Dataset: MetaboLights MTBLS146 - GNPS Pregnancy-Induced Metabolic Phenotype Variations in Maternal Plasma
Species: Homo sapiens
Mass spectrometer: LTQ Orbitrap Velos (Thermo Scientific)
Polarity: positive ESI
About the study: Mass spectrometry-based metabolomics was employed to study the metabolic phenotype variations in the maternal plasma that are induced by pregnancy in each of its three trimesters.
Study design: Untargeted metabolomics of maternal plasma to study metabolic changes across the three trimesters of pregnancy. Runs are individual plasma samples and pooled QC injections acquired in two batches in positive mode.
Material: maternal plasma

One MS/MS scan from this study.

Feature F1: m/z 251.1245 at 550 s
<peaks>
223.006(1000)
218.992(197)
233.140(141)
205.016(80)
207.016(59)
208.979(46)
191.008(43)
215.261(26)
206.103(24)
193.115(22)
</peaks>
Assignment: Tentative composition C12H20NaO4+. Another ion of the same compound would help confirm this. Much of the strong signal is not assigned to this ion.
